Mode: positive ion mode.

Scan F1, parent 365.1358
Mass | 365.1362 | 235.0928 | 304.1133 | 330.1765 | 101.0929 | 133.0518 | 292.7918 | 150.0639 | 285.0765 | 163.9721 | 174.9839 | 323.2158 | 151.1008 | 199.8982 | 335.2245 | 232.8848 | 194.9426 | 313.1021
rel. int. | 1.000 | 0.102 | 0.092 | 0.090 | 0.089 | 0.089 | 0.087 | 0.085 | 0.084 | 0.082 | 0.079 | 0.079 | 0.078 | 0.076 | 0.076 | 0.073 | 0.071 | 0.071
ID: Composition C20H22NaO5+; not identified further. Another ion of the same compound would help confirm this. Elutes at 122 s.

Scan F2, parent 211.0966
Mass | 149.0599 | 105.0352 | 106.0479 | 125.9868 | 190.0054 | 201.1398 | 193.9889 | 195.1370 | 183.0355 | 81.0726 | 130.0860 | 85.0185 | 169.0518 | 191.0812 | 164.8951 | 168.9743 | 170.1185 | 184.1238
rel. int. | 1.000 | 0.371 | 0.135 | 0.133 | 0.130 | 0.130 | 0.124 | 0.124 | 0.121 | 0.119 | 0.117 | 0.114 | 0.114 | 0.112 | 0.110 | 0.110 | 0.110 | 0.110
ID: Tentative composition C11H15O4+. Much of the strong signal is not assigned to this ion. Elutes at 125 s.

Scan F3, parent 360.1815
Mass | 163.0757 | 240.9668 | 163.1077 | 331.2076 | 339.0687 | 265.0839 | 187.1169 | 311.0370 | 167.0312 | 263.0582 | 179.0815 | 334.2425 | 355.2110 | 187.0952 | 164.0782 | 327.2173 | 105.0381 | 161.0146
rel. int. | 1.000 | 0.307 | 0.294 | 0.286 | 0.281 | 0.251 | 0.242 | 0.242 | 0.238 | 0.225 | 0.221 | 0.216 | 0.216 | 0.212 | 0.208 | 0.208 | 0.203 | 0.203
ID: Tentative composition C20H26NO5+. Much of the strong signal is not assigned to this ion. Elutes at 113 s.

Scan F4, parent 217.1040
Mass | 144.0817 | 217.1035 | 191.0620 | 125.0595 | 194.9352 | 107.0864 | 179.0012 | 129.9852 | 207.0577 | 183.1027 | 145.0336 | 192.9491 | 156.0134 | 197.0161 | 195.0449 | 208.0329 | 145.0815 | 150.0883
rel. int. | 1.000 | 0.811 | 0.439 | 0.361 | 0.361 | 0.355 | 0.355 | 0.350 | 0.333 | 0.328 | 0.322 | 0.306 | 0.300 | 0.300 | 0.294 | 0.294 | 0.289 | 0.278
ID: Low-mass fragments fit 107.0864 C8H11+. Elutes at 124 s.

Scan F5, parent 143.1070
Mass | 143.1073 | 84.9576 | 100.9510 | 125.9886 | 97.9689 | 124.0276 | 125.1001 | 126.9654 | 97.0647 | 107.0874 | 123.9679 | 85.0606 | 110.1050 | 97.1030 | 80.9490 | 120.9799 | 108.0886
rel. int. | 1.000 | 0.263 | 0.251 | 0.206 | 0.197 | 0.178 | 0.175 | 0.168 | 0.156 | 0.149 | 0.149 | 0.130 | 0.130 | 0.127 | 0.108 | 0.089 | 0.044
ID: Composition C8H15O2+; not identified further. Elutes at 110 s.

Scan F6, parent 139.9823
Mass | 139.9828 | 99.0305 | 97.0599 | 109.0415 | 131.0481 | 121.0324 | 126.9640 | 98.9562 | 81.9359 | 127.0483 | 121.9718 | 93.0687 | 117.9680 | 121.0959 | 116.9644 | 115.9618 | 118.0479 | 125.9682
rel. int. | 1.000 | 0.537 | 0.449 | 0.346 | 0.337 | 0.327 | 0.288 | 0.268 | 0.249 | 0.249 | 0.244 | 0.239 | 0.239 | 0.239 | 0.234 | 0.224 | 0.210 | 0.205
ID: Losses from the precursor: H2O to 121.9718. Elutes at 110 s.

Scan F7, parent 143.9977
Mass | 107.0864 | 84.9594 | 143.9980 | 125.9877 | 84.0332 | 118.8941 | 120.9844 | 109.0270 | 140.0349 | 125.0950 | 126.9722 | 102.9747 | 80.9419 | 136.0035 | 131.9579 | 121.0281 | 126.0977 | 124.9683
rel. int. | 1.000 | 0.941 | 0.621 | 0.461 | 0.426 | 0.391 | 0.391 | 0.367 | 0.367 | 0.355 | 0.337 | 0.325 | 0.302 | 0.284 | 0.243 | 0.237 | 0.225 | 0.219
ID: Likely inorganic or metal-containing ion. A better scan would help confirm this. Elutes at 119 s.

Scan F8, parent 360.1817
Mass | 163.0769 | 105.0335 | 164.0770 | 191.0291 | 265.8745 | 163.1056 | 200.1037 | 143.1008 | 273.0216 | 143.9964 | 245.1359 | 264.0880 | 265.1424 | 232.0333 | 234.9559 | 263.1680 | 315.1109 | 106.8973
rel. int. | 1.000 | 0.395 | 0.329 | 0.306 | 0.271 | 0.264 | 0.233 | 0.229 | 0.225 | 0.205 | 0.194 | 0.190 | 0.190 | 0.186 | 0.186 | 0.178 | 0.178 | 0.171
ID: Tentative composition C20H26NO5+. Much of the strong signal is not assigned to this ion. Elutes at 102 s.

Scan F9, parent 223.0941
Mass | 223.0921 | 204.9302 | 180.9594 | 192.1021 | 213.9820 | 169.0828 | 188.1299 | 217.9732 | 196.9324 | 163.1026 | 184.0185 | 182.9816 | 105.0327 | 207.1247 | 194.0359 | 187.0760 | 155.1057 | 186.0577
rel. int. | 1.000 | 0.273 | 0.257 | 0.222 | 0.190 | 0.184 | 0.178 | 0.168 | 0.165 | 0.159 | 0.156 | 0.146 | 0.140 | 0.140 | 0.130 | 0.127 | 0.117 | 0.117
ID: Composition C10H16NaO4+; not identified further. Another ion of the same compound would help confirm this. Much of the strong signal is not assigned to this ion. Elutes at 127 s.

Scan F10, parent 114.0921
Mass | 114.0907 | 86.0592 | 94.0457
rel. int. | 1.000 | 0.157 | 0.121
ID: C6H12NO+; most likely C6H11NO as [M+H]+. No structure assigned. Elutes at 127 s.
Structure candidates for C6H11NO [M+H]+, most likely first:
- 1-Ethyl-2-pyrrolidinone, CCN1CCCC1=O, p=10%
- something else, p=90%
Peak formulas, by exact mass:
- 86.0592 C4H8NO+ (C2H4 lost)
- 114.0907 precursor

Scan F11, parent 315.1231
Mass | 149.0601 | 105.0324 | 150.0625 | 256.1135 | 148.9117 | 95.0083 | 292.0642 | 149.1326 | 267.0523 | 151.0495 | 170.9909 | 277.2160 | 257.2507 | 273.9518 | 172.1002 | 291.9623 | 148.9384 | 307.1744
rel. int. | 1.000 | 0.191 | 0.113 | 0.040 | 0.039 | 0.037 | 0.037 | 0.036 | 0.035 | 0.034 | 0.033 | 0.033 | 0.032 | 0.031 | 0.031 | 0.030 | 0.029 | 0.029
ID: Tentatively Diethylene glycol dibenzoate, O=C(OCCOCCOC(=O)c1ccccc1)c1ccccc1 (C18H18O5, [M+H]+). A better scan would help confirm this. Elutes at 120 s.
Structure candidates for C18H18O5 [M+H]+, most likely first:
- Diethylene glycol dibenzoate, O=C(OCCOCCOC(=O)c1ccccc1)c1ccccc1, p=59%
- something else, p=41%
Peak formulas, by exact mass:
- 105.0324 C7H5O+
- 149.0601 C9H9O2+

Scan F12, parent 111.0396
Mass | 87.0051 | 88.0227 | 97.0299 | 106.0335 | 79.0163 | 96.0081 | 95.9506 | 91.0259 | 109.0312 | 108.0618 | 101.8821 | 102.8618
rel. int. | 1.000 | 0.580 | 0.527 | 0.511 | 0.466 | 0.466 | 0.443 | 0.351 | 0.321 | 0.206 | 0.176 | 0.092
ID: No confident match or formula. Elutes at 116 s.

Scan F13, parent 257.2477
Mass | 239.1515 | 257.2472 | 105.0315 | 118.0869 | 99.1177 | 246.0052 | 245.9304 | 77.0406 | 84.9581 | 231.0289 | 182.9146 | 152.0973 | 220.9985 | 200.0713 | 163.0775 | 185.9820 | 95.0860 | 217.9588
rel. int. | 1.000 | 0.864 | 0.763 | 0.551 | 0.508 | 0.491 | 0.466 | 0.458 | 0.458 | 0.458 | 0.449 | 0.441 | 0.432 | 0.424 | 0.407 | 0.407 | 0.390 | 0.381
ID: Tentative composition C16H33O2+. A better scan would help confirm this. Much of the strong signal is not assigned to this ion. Elutes at 107 s.

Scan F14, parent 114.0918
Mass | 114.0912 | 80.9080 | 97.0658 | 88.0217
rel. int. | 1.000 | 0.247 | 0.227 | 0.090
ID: Composition C6H12NO+; not identified further. Elutes at 125 s.

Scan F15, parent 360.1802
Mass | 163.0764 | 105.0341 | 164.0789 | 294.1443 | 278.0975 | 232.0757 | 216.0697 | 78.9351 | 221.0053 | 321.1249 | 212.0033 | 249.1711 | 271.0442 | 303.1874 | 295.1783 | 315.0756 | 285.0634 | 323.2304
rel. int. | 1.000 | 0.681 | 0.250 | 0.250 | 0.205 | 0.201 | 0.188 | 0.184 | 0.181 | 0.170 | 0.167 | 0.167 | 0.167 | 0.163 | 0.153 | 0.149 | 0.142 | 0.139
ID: Tentative composition C20H26NO5+. A better scan would help confirm this. Much of the strong signal is not assigned to this ion. Elutes at 103 s.

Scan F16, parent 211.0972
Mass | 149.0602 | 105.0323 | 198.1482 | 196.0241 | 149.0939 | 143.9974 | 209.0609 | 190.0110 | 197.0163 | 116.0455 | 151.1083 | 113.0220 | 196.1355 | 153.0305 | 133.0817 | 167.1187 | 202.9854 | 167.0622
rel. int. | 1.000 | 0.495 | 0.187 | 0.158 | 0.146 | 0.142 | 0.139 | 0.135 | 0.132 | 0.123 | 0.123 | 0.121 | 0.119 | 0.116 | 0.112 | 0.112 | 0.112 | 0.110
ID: C11H15O4+; most likely C11H14O4 as [M+H]+. No structure assigned. Elutes at 131 s.

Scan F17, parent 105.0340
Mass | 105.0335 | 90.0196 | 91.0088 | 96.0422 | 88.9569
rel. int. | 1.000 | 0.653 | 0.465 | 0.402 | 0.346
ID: Tentative composition C7H5O+. A better scan would help confirm this. Much of the strong signal is not assigned to this ion. Elutes at 103 s.

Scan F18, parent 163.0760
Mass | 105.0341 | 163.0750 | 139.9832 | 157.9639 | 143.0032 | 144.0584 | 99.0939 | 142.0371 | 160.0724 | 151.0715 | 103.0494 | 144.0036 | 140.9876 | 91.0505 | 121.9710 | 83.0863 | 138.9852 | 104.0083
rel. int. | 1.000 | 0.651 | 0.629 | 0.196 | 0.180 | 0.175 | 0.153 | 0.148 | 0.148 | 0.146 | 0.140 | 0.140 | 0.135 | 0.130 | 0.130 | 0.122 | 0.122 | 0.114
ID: Tentative composition C10H11O2+. May be an in-source fragment. Much of the strong signal is not assigned to this ion. Elutes at 125 s.

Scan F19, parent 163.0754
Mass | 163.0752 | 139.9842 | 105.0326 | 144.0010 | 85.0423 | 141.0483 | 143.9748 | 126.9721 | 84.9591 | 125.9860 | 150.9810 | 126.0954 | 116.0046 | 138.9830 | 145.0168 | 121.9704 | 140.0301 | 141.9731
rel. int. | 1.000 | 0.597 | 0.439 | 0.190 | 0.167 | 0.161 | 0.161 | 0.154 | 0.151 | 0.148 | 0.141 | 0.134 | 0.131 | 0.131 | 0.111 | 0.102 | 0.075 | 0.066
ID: Tentative composition C10H11O2+. A better scan would help confirm this. Much of the strong signal is not assigned to this ion. Elutes at 110 s.

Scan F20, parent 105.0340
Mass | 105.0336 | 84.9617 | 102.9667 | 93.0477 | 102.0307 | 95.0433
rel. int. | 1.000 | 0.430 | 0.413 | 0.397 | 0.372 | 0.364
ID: Tentative composition C7H5O+. A better scan would help confirm this. Much of the strong signal is not assigned to this ion. Elutes at 99 s.

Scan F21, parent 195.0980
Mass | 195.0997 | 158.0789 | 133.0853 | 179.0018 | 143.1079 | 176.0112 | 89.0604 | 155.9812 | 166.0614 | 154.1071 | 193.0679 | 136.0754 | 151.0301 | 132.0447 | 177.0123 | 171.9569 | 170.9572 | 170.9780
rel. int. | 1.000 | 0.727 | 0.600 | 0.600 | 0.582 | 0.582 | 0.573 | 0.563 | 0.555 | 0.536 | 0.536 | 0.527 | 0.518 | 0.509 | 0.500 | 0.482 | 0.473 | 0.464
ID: Tentative composition C9H16NaO3+. Another ion of the same compound would help confirm this. Much of the strong signal is not assigned to this ion. Elutes at 105 s.

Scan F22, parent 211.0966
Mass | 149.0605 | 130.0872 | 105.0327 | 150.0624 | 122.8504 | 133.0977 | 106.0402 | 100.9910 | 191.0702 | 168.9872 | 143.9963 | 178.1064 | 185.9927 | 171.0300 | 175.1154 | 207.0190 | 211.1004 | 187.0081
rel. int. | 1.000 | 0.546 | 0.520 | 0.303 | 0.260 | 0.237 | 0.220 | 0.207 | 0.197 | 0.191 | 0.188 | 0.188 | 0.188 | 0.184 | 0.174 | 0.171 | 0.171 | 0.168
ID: C11H15O4+; most likely C11H14O4 as [M+H]+. No structure assigned. Much of the strong signal is not assigned to this ion. Elutes at 124 s.

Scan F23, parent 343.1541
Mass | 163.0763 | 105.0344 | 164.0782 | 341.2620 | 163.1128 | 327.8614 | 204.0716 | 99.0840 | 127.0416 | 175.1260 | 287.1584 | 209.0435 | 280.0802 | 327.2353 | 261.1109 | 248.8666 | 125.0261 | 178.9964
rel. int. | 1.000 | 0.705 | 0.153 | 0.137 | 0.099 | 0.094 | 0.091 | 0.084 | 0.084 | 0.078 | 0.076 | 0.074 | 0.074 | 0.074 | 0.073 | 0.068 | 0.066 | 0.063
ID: Likely Di(propylene glycol) dibenzoate, CC(COCC(C)OC(=O)c1ccccc1)OC(=O)c1ccccc1 or a close isomer (C20H22O5, [M+H]+). Likely class: Benzene and substituted derivatives. Elutes at 124 s.
Structure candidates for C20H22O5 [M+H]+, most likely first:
- Di(propylene glycol) dibenzoate, CC(COCC(C)OC(=O)c1ccccc1)OC(=O)c1ccccc1, p=43%
- 2-(2-benzoyloxypropoxy)propyl benzoate, CC(COC(=O)c1ccccc1)OCC(C)OC(=O)c1ccccc1, p=10%
- 3-(3-benzoyloxypropoxy)propyl benzoate, O=C(OCCCOCCCOC(=O)c1ccccc1)c1ccccc1, p=9%
- 3-(2-benzoyloxypropoxy)propyl benzoate, CC(COCCCOC(=O)c1ccccc1)OC(=O)c1ccccc1, p=3%
- something else, p=35%
Peak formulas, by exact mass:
- 105.0344 C7H5O+
- 163.0763 C10H11O2+
- 163.1128 C11H15O+
- 209.0435 C10H9O5+
- 261.1109 C15H17O4+ (C5H6O lost)

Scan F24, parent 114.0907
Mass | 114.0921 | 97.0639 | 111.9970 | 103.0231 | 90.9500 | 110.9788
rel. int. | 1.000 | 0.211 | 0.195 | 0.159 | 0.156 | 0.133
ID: Tentative composition C6H12NO+. A better scan would help confirm this. Elutes at 124 s.

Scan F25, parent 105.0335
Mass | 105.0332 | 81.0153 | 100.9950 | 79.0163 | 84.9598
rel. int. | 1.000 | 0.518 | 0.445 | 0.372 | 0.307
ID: Tentative composition C7H5O+. A better scan would help confirm this. Much of the strong signal is not assigned to this ion. Elutes at 113 s.

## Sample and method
Organism or sample type: Homo sapiens
Acquired on: maXis (Bruker Daltonics maXis series)
Preparation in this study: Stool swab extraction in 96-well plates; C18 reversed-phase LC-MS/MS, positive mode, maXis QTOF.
Sample: material: human stool
Dataset: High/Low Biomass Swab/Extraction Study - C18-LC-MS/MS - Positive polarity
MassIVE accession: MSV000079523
